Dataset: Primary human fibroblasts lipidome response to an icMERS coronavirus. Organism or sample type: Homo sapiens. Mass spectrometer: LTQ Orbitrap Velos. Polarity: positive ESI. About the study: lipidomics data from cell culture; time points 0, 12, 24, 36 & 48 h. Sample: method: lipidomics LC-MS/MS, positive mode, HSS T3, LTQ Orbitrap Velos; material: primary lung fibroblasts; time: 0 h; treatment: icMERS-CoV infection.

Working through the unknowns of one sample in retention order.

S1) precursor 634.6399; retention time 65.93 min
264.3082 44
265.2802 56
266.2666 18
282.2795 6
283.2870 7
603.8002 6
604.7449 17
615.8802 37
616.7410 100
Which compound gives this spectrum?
Likely inorganic or metal-containing ion. A better scan would help confirm this.

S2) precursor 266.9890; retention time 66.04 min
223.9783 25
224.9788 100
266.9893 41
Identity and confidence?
Likely inorganic or metal-containing ion.

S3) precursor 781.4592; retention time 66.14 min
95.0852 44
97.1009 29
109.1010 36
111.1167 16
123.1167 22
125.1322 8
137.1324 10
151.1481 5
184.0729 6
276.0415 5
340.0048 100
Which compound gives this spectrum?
By mass alone: 137.1324 C10H17+, 125.1322 C9H17+, 123.1167 C9H15+, 111.1167 C8H15+, 109.1010 C8H13+, 97.1009 C7H13+, 95.0852 C7H11+. Formula: undetermined. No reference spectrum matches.

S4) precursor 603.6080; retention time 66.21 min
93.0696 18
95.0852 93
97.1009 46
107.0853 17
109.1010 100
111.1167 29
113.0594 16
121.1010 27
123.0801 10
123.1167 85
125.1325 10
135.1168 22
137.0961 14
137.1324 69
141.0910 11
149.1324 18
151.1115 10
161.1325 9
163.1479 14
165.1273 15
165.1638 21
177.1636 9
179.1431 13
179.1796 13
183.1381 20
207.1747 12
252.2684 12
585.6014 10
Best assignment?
Candidate ion formulas, none certain: C41H79O2+ (score 0.89, explains 97%). Assuming C41H79O2+: main product ions: 207.1747 C14H23O+, 183.1381 C11H19O2+, 179.1796 C13H23+, 179.1431 C12H19O+, 177.1636 C13H21+, 165.1638 C12H21+, 165.1273 C11H17O+, 163.1479 C12H19+, 161.1325 C12H17+, 151.1115 C10H15O+, 149.1324 C11H17+, 141.0910 C8H13O2+, 137.1324 C10H17+, 137.0961 C9H13O+, 135.1168 C10H15+, 125.1325 C9H17+, 123.1167 C9H15+, 123.0801 C8H11O+, 121.1010 C9H13+, 113.0594 C6H9O2+, 111.1167 C8H15+, 109.1010 C8H13+, 107.0853 C8H11+, 97.1009 C7H13+, 95.0852 C7H11+, 93.0696 C7H9+. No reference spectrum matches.

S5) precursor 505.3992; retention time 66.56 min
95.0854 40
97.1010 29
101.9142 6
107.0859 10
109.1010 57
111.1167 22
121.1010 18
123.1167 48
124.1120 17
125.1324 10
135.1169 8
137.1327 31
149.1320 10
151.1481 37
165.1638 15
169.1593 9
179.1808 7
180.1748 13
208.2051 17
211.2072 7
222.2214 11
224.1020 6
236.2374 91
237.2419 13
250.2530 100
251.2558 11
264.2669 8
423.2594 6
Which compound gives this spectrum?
Candidate ion formulas, none certain: C30H53N2O4+ (score 0.79, explains 93%). If right, neutral C30H52N2O4, [M+H]+. Assuming C30H53N2O4+: peaks explained: 250.2530 C17H32N+, 236.2374 C16H30N+, 222.2214 C15H28N+, 208.2051 C14H26N+, 180.1748 C12H22N+, 169.1593 C11H21O+, 165.1638 C12H21+, 151.1481 C11H19+, 149.1320 C11H17+, 137.1327 C10H17+, 135.1169 C10H15+, 125.1324 C9H17+, 124.1120 C8H14N+, 123.1167 C9H15+, 121.1010 C9H13+, 111.1167 C8H15+, 109.1010 C8H13+, 107.0859 C8H11+, 97.1010 C7H13+, 95.0854 C7H11+. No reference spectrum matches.

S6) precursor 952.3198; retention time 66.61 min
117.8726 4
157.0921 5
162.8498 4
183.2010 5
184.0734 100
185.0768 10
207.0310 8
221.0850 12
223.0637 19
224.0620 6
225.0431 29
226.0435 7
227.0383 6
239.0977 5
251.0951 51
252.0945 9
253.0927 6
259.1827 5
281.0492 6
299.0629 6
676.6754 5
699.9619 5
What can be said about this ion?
Likely siloxane background ion.

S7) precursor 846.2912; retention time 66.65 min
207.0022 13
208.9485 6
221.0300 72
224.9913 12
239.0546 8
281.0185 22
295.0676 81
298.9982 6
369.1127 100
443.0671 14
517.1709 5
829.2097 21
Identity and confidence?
Likely siloxane background ion. A better scan would help confirm this.

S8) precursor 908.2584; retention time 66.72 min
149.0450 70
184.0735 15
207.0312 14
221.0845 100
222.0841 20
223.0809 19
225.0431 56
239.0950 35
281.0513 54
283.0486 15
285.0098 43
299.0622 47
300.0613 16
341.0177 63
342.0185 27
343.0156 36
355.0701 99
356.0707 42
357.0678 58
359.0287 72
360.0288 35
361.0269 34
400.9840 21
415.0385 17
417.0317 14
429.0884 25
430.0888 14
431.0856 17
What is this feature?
Formula: undetermined. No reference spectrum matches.

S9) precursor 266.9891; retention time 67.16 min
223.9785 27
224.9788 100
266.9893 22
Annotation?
Likely inorganic or metal-containing ion.

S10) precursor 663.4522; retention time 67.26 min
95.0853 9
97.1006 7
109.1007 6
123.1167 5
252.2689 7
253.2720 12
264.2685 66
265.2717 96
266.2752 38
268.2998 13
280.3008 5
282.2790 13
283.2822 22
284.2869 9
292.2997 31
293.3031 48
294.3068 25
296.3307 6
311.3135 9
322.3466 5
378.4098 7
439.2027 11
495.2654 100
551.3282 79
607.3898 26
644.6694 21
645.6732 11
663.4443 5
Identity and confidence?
Likely formula C42H63O4P ([M+H]+, ion C42H64O4P+). Some main peaks are unassigned, so the spectrum may be mixed.

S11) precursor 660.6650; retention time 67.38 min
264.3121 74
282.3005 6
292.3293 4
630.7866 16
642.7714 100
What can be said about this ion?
Composition C44H86NO2+; not identified further. A better scan would help confirm this. Some main peaks are unassigned, so the spectrum may be mixed.

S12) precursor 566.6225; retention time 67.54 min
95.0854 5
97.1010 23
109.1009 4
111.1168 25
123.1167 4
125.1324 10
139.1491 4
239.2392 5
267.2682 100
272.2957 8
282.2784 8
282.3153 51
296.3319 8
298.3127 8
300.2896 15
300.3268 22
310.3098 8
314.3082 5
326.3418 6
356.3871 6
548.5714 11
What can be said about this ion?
Best ion formula, uncertain: C38H80NO+. A better scan would help confirm this.
Assigned peaks: 95.0854 = C7H11+; 97.1010 = C7H13+; 109.1009 = C8H13+; 111.1168 = C8H15+; 123.1167 = C9H15+; 125.1324 = C9H17+; 267.2682 = C18H35O+; 282.3153 = C19H40N+; 296.3319 = C20H42N+; 300.3268 = C19H42NO+; 326.3418 = C21H44NO+; 356.3871 = C23H50NO+

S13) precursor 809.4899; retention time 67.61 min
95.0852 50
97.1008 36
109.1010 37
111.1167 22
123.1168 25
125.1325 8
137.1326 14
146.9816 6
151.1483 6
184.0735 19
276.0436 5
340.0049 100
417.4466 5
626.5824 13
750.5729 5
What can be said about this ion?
By mass alone: 151.1483 C11H19+, 137.1326 C10H17+, 125.1325 C9H17+, 123.1168 C9H15+, 111.1167 C8H15+, 109.1010 C8H13+, 97.1008 C7H13+, 95.0852 C7H11+. Formula: undetermined. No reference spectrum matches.

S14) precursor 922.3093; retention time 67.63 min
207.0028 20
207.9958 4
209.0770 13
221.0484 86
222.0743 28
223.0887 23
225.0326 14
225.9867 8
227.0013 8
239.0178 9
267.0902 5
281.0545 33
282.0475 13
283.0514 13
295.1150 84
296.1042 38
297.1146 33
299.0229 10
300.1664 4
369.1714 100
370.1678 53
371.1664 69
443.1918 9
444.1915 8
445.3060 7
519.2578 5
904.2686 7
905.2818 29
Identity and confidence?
Likely siloxane background ion. A better scan would help confirm this.

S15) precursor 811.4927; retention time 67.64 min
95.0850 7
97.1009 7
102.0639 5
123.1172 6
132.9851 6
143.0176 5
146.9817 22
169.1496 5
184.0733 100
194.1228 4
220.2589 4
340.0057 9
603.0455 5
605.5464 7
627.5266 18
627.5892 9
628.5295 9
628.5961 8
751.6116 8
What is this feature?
By mass alone: 123.1172 C9H15+, 97.1009 C7H13+, 95.0850 C7H11+. Formula: undetermined. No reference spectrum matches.

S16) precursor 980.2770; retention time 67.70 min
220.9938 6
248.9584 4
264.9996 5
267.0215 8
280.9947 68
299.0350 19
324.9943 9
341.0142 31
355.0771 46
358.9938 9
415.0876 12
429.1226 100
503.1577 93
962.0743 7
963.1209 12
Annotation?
Likely siloxane background ion. A better scan would help confirm this.

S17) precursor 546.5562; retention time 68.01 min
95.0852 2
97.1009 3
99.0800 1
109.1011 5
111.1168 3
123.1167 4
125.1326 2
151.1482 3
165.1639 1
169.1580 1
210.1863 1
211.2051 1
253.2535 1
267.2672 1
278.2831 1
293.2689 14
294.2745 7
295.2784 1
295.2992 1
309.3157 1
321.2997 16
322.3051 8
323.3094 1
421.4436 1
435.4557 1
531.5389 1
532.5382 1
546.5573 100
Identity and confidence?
By mass alone: 165.1639 C12H21+, 151.1482 C11H19+, 125.1326 C9H17+, 123.1167 C9H15+, 111.1168 C8H15+, 109.1011 C8H13+, 99.0800 C6H11O+, 97.1009 C7H13+, 95.0852 C7H11+. Formula: undetermined. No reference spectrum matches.

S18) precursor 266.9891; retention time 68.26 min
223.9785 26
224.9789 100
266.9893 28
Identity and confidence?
Likely inorganic or metal-containing ion.

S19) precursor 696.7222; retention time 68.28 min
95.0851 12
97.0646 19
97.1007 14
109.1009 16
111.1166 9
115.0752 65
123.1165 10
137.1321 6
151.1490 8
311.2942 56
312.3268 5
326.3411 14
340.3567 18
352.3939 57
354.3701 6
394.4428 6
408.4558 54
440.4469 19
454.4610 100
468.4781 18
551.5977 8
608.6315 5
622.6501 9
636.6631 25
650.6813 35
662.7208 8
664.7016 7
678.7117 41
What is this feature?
Losses from the precursor: H2O to 678.7117, C2H6O to 650.6813. Candidate ion formulas, none certain: C45H94NO3+ (score 0.89, explains 100%). If right, neutral C45H93NO3, [M+H]+. Assuming C45H94NO3+: fragment formulas: 678.7117 C45H92NO2+, 650.6813 C43H88NO2+, 636.6631 C42H86NO2+, 622.6501 C41H84NO2+, 608.6315 C40H82NO2+, 468.4781 C30H62NO2+, 454.4610 C29H60NO2+, 440.4469 C28H58NO2+, 408.4558 C28H58N+, 352.3939 C24H50N+, 340.3567 C22H46NO+, 326.3411 C21H44NO+, 312.3268 C20H42NO+, 311.2942 C20H39O2+, 151.1490 C11H19+, 137.1321 C10H17+, 123.1165 C9H15+, 115.0752 C6H11O2+, 111.1166 C8H15+, 109.1009 C8H13+, 97.1007 C7H13+, 97.0646 C6H9O+, 95.0851 C7H11+. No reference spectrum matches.
